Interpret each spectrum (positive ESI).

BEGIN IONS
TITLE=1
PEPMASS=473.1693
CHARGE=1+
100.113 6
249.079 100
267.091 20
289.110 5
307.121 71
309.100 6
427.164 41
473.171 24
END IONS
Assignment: Losses from the precursor: CH2O2 to 427.164. Small ions: 100.113 C6H14N+. Formula candidates: C27H25N2O6+, score 0.22. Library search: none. tR 211 s.

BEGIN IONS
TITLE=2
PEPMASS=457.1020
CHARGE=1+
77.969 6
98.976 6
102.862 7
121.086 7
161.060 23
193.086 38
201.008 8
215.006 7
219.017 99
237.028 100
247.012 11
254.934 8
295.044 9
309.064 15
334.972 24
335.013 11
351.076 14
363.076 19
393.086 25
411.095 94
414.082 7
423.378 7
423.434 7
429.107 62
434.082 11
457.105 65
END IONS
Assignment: Reads as metal adduct ion. tR 212 s.

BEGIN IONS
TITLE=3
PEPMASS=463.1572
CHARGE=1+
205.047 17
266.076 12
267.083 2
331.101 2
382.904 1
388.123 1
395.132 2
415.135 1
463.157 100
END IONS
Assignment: [M+Na]+ of C21H28O10; best candidate, uncertain: COc1cc(C(O)C(CO)Oc2c(OC)cc(C(O)C(O)CO)cc2OC)ccc1O. tR 213 s.
Fragment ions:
- 205.047 C9H10NaO4+
- 266.076 C11H15NaO6+•
- 267.083 C11H16NaO6+
- 331.101 C12H20NaO9+
- 463.157 precursor
Candidates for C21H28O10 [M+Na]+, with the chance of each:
- 0.60 COc1cc(C(O)C(CO)Oc2c(OC)cc(C(O)C(O)CO)cc2OC)ccc1O
- 0.40 other

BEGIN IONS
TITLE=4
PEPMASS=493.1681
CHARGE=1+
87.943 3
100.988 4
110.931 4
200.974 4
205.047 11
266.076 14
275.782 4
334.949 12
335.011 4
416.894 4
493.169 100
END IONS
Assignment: Composition C22H30NaO11+; not identified further. A better scan would help confirm this. tR 214 s.

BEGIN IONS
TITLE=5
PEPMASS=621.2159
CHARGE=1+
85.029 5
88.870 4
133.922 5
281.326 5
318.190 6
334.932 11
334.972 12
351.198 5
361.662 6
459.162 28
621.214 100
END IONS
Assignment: Best ion formula, uncertain: C28H38NaO14+. tR 216 s.

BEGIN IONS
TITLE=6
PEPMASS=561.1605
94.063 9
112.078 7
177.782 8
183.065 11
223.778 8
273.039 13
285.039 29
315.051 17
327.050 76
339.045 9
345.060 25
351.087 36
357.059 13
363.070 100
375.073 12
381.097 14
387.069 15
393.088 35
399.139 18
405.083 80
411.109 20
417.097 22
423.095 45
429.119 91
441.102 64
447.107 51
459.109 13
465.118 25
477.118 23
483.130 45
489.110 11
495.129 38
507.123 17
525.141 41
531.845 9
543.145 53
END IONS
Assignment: Likely formula C27H28O13 ([M+H]+, ion C27H29O13+). tR 219 s.
Fragment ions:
- 183.065 C9H11O4+
- 273.039 C14H9O6+
- 285.039 C15H9O6+
- 315.051 C16H11O7+
- 327.050 C17H11O7+
- 345.060 C17H13O8+
- 351.087 C20H15O6+
- 363.070 C17H15O9+
- 375.073 C18H15O9+
- 381.097 C21H17O7+
- 405.083 C19H17O10+
- 411.109 C22H19O8+
- 417.097 C24H17O7+
- 429.119 C22H21O9+
- 441.102 C19H21O12+
- 447.107 C25H19O8+
- 459.109 C26H19O8+
- 465.118 C25H21O9+
- 477.118 C26H21O9+
- 483.130 C25H23O10+
- 495.129 C26H23O10+
- 525.141 C27H25O11+

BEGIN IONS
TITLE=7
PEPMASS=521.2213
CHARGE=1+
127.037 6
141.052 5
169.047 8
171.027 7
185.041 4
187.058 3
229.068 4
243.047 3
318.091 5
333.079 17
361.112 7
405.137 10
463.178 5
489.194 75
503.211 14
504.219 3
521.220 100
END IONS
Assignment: Best ion formula, uncertain: C21H38NaO13+. Another ion of the same compound would help confirm this. tR 220 s.
Fragment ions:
- 141.052 C5H10NaO3+
- 169.047 C6H10NaO4+
- 171.027 C5H8NaO5+
- 185.041 C6H10NaO5+
- 187.058 C6H12NaO5+
- 229.068 C8H14NaO6+
- 243.047 C8H12NaO7+
- 333.079 C11H18NaO10+
- 361.112 C13H22NaO10+
- 405.137 C15H26NaO11+
- 463.178 C18H32NaO12+
- 489.194 C20H34NaO12+
- 503.211 C21H36NaO12+
- 521.220 precursor

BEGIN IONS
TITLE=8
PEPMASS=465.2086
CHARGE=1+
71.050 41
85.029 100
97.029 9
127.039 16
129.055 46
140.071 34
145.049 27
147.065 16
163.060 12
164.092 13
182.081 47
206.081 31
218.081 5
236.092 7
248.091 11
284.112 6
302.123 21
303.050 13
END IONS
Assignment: Best ion formula, uncertain: C19H33N2O11+. tR 223 s.
Fragment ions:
- 71.050 C4H7O+
- 85.029 C4H5O2+
- 97.029 C5H5O2+
- 129.055 C6H9O3+
- 140.071 C7H10NO2+
- 147.065 C6H11O4+
- 163.060 C6H11O5+
- 164.092 C6H14NO4+
- 182.081 C9H12NO3+
- 206.081 C11H12NO3+
- 218.081 C12H12NO3+
- 236.092 C12H14NO4+
- 248.091 C13H14NO4+
- 284.112 C13H18NO6+
- 302.123 C13H20NO7+

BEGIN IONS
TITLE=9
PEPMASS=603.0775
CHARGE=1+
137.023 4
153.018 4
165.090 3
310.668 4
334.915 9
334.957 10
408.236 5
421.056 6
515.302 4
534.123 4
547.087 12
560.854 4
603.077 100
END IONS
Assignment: Best ion formula, uncertain: C30H19O14+. A better scan would help confirm this. tR 224 s.

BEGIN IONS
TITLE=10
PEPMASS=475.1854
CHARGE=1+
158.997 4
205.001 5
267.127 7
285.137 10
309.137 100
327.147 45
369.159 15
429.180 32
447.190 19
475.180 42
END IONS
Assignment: Best ion formula, uncertain: C25H28N2NaO6+. Another ion of the same compound would help confirm this. tR 227 s.
Fragment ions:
- 285.137 C18H18N2Na+
- 309.137 C20H18N2Na+
- 327.147 C20H20N2NaO+
- 429.180 C24H26N2NaO4+
- 447.190 C24H28N2NaO5+
- 475.180 precursor

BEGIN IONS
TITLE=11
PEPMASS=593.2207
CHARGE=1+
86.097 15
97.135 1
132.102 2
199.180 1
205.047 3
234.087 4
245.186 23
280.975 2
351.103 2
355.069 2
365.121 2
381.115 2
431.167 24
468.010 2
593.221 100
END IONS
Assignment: Losses from the precursor: C6H10O5 to 431.167. Small ions: 86.097 C5H12N+. No formula scored well. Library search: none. tR 234 s.

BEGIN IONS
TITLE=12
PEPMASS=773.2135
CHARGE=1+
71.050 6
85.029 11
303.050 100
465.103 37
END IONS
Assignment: Likely formula C33H40O21 ([M+H]+, ion C33H41O21+). tR 236 s.
Fragment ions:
- 71.050 C4H7O+
- 85.029 C4H5O2+
- 303.050 C15H11O7+
- 465.103 C21H21O12+
Candidates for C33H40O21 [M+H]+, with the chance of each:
- 0.08 CC1OC(OC2C(Oc3c(-c4ccc(O)c(O)c4)oc4cc(OC5OC(CO)C(O)C(O)C5O)cc(O)c4c3=O)OC(CO)C(O)C2O)C(O)C(O)C1O
- 0.04 CC1OC(OCC2OC(Oc3c(-c4ccc(O)cc4)oc4cc(O)c(OC5OC(CO)C(O)C(O)C5O)c(O)c4c3=O)C(O)C(O)C2O)C(O)C(O)C1O
- 0.03 CC1OC(OCC2OC(Oc3cc(O)c4c(=O)c(OC5OC(CO)C(O)C(O)C5O)c(-c5ccc(O)c(O)c5)oc4c3)C(O)C(O)C2O)C(O)C(O)C1O
- 0.85 other

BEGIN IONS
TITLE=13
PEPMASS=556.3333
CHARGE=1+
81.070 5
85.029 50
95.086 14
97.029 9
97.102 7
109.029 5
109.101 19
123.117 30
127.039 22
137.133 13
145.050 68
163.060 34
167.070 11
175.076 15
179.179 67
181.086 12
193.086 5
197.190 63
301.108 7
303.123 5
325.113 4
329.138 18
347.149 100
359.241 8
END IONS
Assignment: Composition C25H50NO12+; not identified further. tR 240 s.
Fragment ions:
- 81.070 C6H9+
- 85.029 C4H5O2+
- 95.086 C7H11+
- 97.029 C5H5O2+
- 97.102 C7H13+
- 109.029 C6H5O2+
- 109.101 C8H13+
- 123.117 C9H15+
- 137.133 C10H17+
- 163.060 C6H11O5+
- 167.070 C9H11O3+
- 175.076 C11H11O2+
- 179.179 C13H23+
- 181.086 C10H13O3+
- 193.086 C11H13O3+
- 197.190 C13H25O+
- 301.108 C17H17O5+
- 303.123 C17H19O5+
- 325.113 C12H21O10+

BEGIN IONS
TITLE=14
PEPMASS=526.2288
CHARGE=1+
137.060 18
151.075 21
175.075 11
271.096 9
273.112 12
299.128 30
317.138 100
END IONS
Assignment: [M+NH4]+ of C25H32O11; a weak lead is 4,7'-Epoxy-3'-methoxy-4',5,9,9'-lignanetetrol 9'-glucoside, COc1cc(C2Oc3c(O)cc(CCCO)cc3C2COC2OC(CO)C(O)C(O)C2O)ccc1O or something close to it. tR 240 s.
Fragment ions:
- 137.060 C8H9O2+
- 151.075 C9H11O2+
- 175.075 C11H11O2+
- 271.096 C16H15O4+
- 273.112 C16H17O4+
- 299.128 C18H19O4+
- 317.138 C18H21O5+
Candidates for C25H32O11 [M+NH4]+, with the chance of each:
- 0.28 4,7'-Epoxy-3'-methoxy-4',5,9,9'-lignanetetrol 9'-glucoside, COc1cc(C2Oc3c(O)cc(CCCO)cc3C2COC2OC(CO)C(O)C(O)C2O)ccc1O
- 0.04 Massonianoside D, COc1cc(C2Oc3c(O)cc(CCCO)cc3C2CO)ccc1OC1OC(CO)C(O)C(O)C1O
- 0.68 other

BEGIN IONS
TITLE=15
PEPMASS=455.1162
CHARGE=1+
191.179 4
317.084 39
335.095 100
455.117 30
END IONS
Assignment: Best ion formula, uncertain: C18H24NaO12+. tR 242 s.
Fragment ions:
- 317.084 C11H18NaO9+
- 335.095 C11H20NaO10+
- 455.117 precursor

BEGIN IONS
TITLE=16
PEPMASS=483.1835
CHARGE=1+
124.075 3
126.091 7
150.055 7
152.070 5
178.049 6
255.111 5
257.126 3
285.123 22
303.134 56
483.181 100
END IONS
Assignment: Composition C21H32NaO11+; not identified further. Another ion of the same compound would help confirm this. tR 245 s.

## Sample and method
Sample origin: Aralia nudicaulis
Mass spectrometer: Orbitrap Fusion
Setting: botanical garden, adult live plants
Material: leaf
Project: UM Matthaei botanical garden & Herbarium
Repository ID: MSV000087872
